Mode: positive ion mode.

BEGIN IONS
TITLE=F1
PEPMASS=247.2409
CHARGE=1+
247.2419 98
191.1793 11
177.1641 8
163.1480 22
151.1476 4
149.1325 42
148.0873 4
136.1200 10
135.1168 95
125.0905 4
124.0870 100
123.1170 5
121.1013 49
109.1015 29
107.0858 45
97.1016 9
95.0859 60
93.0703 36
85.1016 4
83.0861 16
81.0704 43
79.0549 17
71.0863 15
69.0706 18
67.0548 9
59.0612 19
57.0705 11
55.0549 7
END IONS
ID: The ion is C18H31+. tR 794 s.
Fragment ions: 55.0549 = C4H7+; 57.0705 = C4H9+; 67.0548 = C5H7+; 69.0706 = C5H9+; 71.0863 = C5H11+; 79.0549 = C6H7+; 81.0704 = C6H9+; 83.0861 = C6H11+; 93.0703 = C7H9+; 95.0859 = C7H11+; 97.1016 = C7H13+; 107.0858 = C8H11+; 109.1015 = C8H13+; 121.1013 = C9H13+; 123.1170 = C9H15+; 135.1168 = C10H15+; 149.1325 = C11H17+; 163.1480 = C12H19+; 177.1641 = C13H21+; 191.1793 = C14H23+; 247.2419 = C18H31+ precursor

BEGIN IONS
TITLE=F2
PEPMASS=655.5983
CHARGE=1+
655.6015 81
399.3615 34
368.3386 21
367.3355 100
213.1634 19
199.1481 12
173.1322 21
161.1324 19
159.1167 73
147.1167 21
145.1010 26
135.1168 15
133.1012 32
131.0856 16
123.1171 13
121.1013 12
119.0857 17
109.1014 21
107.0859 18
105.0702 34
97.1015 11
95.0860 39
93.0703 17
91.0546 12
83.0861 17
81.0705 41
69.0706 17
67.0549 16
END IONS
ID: Likely formula C44H78O3 ([M+H]+, ion C44H79O3+). Likely class: Steroids and steroid derivatives. tR 797 s.
Fragment ions: 67.0549 = C5H7+; 69.0706 = C5H9+; 81.0705 = C6H9+; 83.0861 = C6H11+; 91.0546 = C7H7+; 93.0703 = C7H9+; 95.0860 = C7H11+; 97.1015 = C7H13+; 105.0702 = C8H9+; 107.0859 = C8H11+; 109.1014 = C8H13+; 119.0857 = C9H11+; 121.1013 = C9H13+; 123.1171 = C9H15+; 131.0856 = C10H11+; 133.1012 = C10H13+; 135.1168 = C10H15+; 145.1010 = C11H13+; 147.1167 = C11H15+; 159.1167 = C12H15+; 161.1324 = C12H17+; 173.1322 = C13H17+; 199.1481 = C15H19+; 213.1634 = C16H21+; 367.3355 = C27H43+; 399.3615 = C28H47O+; 655.6015 = C44H79O3+ precursor

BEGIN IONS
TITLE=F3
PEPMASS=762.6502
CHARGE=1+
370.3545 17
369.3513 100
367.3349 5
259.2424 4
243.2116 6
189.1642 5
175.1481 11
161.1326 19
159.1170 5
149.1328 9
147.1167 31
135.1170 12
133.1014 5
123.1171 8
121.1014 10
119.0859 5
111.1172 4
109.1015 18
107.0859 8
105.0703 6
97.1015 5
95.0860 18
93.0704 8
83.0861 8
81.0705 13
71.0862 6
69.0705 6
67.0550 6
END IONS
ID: Low-mass fragments fit 159.1170 C12H15+, 149.1328 C11H17+, 135.1170 C10H15+, 133.1014 C10H13+, 123.1171 C9H15+, 121.1014 C9H13+, 109.1015 C8H13+, 107.0859 C8H11+, 105.0703 C8H9+, 97.1015 C7H13+, 95.0860 C7H11+, 93.0704 C7H9+, 83.0861 C6H11+, 81.0705 C6H9+, 71.0862 C5H11+, 69.0705 C5H9+, 67.0550 C5H7+. tR 795 s.

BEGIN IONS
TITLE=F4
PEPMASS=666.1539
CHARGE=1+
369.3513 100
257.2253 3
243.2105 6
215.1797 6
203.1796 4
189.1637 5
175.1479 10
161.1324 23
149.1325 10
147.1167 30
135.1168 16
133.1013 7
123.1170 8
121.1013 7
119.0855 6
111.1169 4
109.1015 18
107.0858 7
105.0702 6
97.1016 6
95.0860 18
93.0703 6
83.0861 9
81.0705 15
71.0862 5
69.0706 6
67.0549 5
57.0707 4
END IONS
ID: Low-mass fragments fit 135.1168 C10H15+, 133.1013 C10H13+, 123.1170 C9H15+, 121.1013 C9H13+, 119.0855 C9H11+, 109.1015 C8H13+, 107.0858 C8H11+, 105.0702 C8H9+, 97.1016 C7H13+, 95.0860 C7H11+, 93.0703 C7H9+, 83.0861 C6H11+, 81.0705 C6H9+, 71.0862 C5H11+, 69.0706 C5H9+, 67.0549 C5H7+. tR 792 s.

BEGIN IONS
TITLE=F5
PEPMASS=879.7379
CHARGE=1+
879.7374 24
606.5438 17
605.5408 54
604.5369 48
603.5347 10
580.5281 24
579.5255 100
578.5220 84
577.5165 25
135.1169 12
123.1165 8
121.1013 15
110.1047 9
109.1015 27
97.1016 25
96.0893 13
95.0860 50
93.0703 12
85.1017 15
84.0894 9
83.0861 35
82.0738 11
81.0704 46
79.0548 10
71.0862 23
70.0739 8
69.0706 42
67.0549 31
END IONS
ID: Best ion formula, uncertain: C55H100NaO6+. Likely class: Glycerolipids. A better scan would help confirm this. tR 791 s.
Fragment ions: 67.0549 = C5H7+; 69.0706 = C5H9+; 71.0862 = C5H11+; 79.0548 = C6H7+; 81.0704 = C6H9+; 83.0861 = C6H11+; 85.1017 = C6H13+; 93.0703 = C7H9+; 95.0860 = C7H11+; 97.1016 = C7H13+; 109.1015 = C8H13+; 121.1013 = C9H13+; 123.1165 = C9H15+; 135.1169 = C10H15+; 879.7374 = C55H100NaO6+ precursor

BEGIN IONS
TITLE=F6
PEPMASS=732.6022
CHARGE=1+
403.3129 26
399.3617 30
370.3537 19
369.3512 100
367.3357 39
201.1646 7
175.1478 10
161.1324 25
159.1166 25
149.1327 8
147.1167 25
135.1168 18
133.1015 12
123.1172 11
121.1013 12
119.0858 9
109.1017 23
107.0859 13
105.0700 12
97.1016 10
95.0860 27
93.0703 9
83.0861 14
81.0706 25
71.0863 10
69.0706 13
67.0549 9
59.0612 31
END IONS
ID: Best ion formula, uncertain: C47H83KNO2+. Another ion of the same compound would help confirm this. tR 791 s.
Fragment ions: 67.0549 = C5H7+; 69.0706 = C5H9+; 71.0863 = C5H11+; 81.0706 = C6H9+; 83.0861 = C6H11+; 93.0703 = C7H9+; 95.0860 = C7H11+; 97.1016 = C7H13+; 105.0700 = C8H9+; 107.0859 = C8H11+; 109.1017 = C8H13+; 119.0858 = C9H11+; 121.1013 = C9H13+; 123.1172 = C9H15+; 133.1015 = C10H13+; 135.1168 = C10H15+; 147.1167 = C11H15+; 149.1327 = C11H17+; 159.1166 = C12H15+; 161.1324 = C12H17+; 175.1478 = C13H19+; 201.1646 = C15H21+; 367.3357 = C27H43+; 369.3512 = C27H45+; 399.3617 = C28H47O+

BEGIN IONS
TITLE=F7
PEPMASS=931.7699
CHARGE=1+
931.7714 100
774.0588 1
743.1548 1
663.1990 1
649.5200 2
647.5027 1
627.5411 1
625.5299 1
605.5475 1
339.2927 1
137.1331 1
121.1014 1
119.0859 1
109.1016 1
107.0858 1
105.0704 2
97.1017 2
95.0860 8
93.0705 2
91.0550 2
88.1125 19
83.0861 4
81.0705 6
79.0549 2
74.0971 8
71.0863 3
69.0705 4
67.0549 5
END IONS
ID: The ion is C59H104NaO6+. Likely class: Glycerolipids. Another ion of the same compound would help confirm this. tR 791 s.
Fragment ions: 67.0549 = C5H7+; 69.0705 = C5H9+; 71.0863 = C5H11+; 79.0549 = C6H7+; 81.0705 = C6H9+; 83.0861 = C6H11+; 91.0550 = C7H7+; 93.0705 = C7H9+; 95.0860 = C7H11+; 97.1017 = C7H13+; 105.0704 = C8H9+; 107.0858 = C8H11+; 109.1016 = C8H13+; 119.0859 = C9H11+; 121.1014 = C9H13+; 137.1331 = C10H17+; 339.2927 = C21H39O3+; 625.5299 = C43H70NaO+; 627.5411 = C41H71O4+; 647.5027 = C41H68NaO4+; 931.7714 = C59H104NaO6+ precursor

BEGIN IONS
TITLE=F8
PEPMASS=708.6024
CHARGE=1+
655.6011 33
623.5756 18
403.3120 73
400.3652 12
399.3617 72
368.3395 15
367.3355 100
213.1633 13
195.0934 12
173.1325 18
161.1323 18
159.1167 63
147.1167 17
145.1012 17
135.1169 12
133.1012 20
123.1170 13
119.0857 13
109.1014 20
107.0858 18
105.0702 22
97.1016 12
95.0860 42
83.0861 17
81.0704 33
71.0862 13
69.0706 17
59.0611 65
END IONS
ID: Best ion formula, uncertain: C44H83ClNO3+. tR 796 s.
Fragment ions: 69.0706 = C5H9+; 71.0862 = C5H11+; 81.0704 = C6H9+; 83.0861 = C6H11+; 95.0860 = C7H11+; 97.1016 = C7H13+; 105.0702 = C8H9+; 107.0858 = C8H11+; 109.1014 = C8H13+; 119.0857 = C9H11+; 123.1170 = C9H15+; 133.1012 = C10H13+; 135.1169 = C10H15+; 145.1012 = C11H13+; 147.1167 = C11H15+; 159.1167 = C12H15+; 161.1323 = C12H17+; 173.1325 = C13H17+; 195.0934 = C12H16Cl+; 213.1633 = C16H21+; 367.3355 = C27H43+

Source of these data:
Sample origin: Homo sapiens
This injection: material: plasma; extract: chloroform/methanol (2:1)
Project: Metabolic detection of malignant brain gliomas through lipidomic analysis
